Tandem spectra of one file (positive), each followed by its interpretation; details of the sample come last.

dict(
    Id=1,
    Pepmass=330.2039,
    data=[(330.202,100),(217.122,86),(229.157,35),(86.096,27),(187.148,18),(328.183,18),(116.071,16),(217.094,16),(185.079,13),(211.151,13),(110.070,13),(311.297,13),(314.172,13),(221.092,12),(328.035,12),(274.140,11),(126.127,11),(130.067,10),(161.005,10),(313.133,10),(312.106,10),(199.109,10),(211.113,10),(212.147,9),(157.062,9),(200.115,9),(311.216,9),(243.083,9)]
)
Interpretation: Ion formula probably C15H28N3O5+. Retention time: 123 s.
Annotated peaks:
86.096 C5H12N+
110.070 C5H8N3+
116.071 C5H10NO2+
126.127 C8H16N+
130.067 C9H8N+
157.062 C6H9N2O3+
187.148 C14H19+
199.109 C9H15N2O3+
217.122 C14H17O2+
229.157 C11H21N2O3+
274.140 C11H20N3O5+ (loss of C4H8)
314.172 C14H24N3O5+ (loss of CH4)
330.202 C15H28N3O5+ (precursor)
Structure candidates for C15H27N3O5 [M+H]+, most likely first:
0.08 Leu-Pro-Thr, CC(C)CC(N)C(=O)N1CCCC1C(=O)NC(C(=O)O)C(C)O
0.06 Ile-Pro-Thr, CCC(C)C(N)C(=O)N1CCCC1C(=O)NC(C(=O)O)C(C)O
0.04 Leu-Thr-Pro, CC(C)CC(N)C(=O)NC(C(=O)N1CCCC1C(=O)O)C(C)O
0.04 Ile-Thr-Pro, CCC(C)C(N)C(=O)NC(C(=O)N1CCCC1C(=O)O)C(C)O
0.78 other

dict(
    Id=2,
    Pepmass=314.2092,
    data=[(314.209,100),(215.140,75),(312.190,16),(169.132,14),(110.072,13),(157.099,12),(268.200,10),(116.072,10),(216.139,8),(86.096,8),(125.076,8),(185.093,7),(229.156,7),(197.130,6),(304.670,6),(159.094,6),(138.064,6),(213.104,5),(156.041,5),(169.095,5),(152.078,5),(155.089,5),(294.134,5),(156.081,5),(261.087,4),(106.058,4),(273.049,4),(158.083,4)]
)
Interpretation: C15H28N3O4+; most likely C15H27N3O4 as [M+H]+. No structure assigned. A better scan would help confirm this. Retention time: 123 s.
Annotated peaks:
86.096 C5H12N+
110.072 C5H8N3+
116.072 C5H10NO2+
156.041 C5H6N3O3+
156.081 C11H10N+
157.099 C7H13N2O2+
158.083 C7H12NO3+
169.132 C9H17N2O+
185.093 C8H13N2O3+
197.130 C10H17N2O2+
215.140 C10H19N2O3+ (loss of C5H9NO)
216.139 C14H18NO+ (loss of CH10N2O3)
229.156 C11H21N2O3+ (loss of C4H7NO)
268.200 C14H26N3O2+ (loss of CH2O2)
314.209 C15H28N3O4+ (precursor)

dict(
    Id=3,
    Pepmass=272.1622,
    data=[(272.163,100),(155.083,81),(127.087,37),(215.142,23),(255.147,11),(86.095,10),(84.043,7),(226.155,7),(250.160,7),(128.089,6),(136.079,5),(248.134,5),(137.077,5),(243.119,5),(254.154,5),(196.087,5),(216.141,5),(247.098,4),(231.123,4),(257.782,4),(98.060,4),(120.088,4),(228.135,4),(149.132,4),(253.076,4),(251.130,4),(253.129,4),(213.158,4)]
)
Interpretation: Tentatively Gly-Pro-Val, CC(C)C(NC(=O)C1CCCN1C(=O)CN)C(=O)O or a related isomer (C12H21N3O4, [M+H]+). Retention time: 123 s.
Annotated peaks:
84.043 C4H6NO+
86.095 C5H12N+
98.060 C5H8NO+
127.087 C6H11N2O+
149.132 C11H17+
155.083 C7H11N2O2+
213.158 C11H21N2O2+ (loss of CHNO2)
215.142 C10H19N2O3+ (loss of C2H3NO)
226.155 C11H20N3O2+ (loss of CH2O2)
228.135 C10H18N3O3+ (loss of C2H4O)
254.154 C12H20N3O3+ (loss of H2O)
272.163 C12H22N3O4+ (precursor)
Structure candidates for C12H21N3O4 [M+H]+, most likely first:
0.55 Gly-Pro-Val, CC(C)C(NC(=O)C1CCCN1C(=O)CN)C(=O)O
0.45 other

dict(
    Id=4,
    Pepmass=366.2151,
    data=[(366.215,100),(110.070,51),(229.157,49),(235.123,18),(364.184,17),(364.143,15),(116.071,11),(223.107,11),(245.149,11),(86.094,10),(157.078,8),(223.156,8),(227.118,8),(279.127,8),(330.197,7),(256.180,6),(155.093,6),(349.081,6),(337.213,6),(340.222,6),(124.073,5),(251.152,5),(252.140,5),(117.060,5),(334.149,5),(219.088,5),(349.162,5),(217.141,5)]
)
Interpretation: Ion formula probably C17H28N5O4+. Retention time: 125 s.
Annotated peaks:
110.070 C5H8N3+
116.071 C5H10NO2+
155.093 C6H11N4O+
157.078 C10H9N2+
219.088 C10H11N4O2+
223.156 C11H19N4O+
227.118 C14H15N2O+
235.123 C16H15N2+
245.149 C11H21N2O4+
251.152 C12H19N4O2+
330.197 C17H24N5O2+ (loss of 2 H2O)
366.215 C17H28N5O4+ (precursor)
Structure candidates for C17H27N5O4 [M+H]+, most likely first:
0.15 CC(C)CC(NC(=O)C1CCCN1C(=O)C(N)Cc1cnc[nH]1)C(=O)O
0.09 CC(C)CC(NC(=O)C(N)Cc1cnc[nH]1)C(=O)N1CCCC1C(=O)O
0.09 CCC(C)C(N)C(=O)NC(Cc1cnc[nH]1)C(=O)N1CCCC1C(=O)O
0.09 CCC(C)C(NC(=O)C(N)Cc1cnc[nH]1)C(=O)N1CCCC1C(=O)O
0.58 other

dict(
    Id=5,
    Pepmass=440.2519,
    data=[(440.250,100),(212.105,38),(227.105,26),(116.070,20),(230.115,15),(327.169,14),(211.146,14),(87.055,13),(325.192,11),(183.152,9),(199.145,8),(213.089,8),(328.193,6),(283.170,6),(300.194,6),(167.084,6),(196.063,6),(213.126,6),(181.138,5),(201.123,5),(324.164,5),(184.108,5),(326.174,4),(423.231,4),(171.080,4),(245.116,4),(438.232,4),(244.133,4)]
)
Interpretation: C20H34N5O6+; most likely C20H33N5O6 as [M+H]+. No structure assigned. A better scan would help confirm this. Retention time: 125 s.
Annotated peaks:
87.055 C3H7N2O+
116.070 C5H10NO2+
167.084 C8H11N2O2+
183.152 C10H19N2O+
184.108 C8H14N3O2+
199.145 C10H19N2O2+
211.146 C11H19N2O2+
212.105 C9H14N3O3+
213.089 C9H13N2O4+
213.126 C10H17N2O3+
227.105 C10H15N2O4+
230.115 C9H16N3O4+
244.133 C15H18NO2+
324.164 C14H22N5O4+
326.174 C15H24N3O5+
440.250 C20H34N5O6+ (precursor)

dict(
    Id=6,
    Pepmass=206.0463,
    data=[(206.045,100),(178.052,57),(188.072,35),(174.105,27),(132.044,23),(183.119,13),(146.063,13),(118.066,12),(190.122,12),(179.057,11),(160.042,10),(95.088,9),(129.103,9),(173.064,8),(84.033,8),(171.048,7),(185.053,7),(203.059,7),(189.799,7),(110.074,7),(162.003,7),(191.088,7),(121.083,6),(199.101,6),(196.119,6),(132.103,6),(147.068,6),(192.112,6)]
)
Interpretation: Ion formula probably C10H8NO4+. Retention time: 123 s.

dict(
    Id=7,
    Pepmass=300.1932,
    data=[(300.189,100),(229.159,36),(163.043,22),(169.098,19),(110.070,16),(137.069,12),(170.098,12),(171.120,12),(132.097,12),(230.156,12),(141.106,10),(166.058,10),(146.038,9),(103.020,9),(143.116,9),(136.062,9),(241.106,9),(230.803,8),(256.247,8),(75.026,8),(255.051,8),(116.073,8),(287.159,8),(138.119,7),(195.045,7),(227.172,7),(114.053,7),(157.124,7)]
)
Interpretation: Ion formula probably C14H26N3O4+. A better scan would help confirm this. Retention time: 124 s.

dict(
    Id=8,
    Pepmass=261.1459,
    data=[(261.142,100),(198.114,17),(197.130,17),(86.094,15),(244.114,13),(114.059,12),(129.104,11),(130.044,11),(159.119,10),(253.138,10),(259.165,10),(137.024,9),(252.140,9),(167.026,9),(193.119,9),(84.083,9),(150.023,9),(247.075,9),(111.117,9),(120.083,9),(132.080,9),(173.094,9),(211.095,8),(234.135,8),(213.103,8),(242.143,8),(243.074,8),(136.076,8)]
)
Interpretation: The ion is C11H21N2O5+. A better scan would help confirm this. Retention time: 123 s.

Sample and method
Species: Mus musculus
MS platform: maXis
Time: 11 months
Material: feces
Antibiotics: none
Extract: ethanol-water (9:1)
Health: NASH, obese, no IgM
Strain: C57Bl/6
Method: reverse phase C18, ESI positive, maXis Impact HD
Treatment: high-fat diet
Data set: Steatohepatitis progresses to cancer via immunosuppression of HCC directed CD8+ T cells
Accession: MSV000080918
